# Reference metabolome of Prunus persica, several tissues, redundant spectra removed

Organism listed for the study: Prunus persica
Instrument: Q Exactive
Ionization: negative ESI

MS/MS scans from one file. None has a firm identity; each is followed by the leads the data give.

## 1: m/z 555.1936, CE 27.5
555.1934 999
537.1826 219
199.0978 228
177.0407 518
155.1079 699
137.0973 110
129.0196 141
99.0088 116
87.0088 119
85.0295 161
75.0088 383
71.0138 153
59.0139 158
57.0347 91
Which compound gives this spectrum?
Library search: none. Tentative formulas, best first: C22H35O16-, score 0.76; C23H31N4O12-, score 0.19. Assuming C22H35O16-: fragment formulas: 537.1826 C22H33O15-, 199.0978 C10H15O4-, 177.0407 C6H9O6-, 155.1079 C9H15O2-, 137.0973 C9H13O-, 129.0196 C5H5O4-, 99.0088 C4H3O3-, 87.0088 C3H3O3-, 85.0295 C4H5O2-, 75.0088 C2H3O3-, 71.0138 C3H3O2-, 59.0139 C2H3O2-, 57.0347 C3H5O-. Neutral losses: H2O to 537.1826.

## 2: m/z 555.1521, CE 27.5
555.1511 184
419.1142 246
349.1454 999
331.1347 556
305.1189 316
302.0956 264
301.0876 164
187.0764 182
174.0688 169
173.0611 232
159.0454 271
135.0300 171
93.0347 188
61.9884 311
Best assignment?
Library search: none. Tentative formulas, best first: C28H27O12-, score 0.43. Low-mass fragments fit 93.0347 C6H5O-. Commonly read as 93.0347 (phenolate), though other structures fit.

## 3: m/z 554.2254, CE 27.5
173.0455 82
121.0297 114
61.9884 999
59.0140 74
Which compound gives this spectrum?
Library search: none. No confident formula. Low-mass fragments fit 59.0140 C2H3O2-.
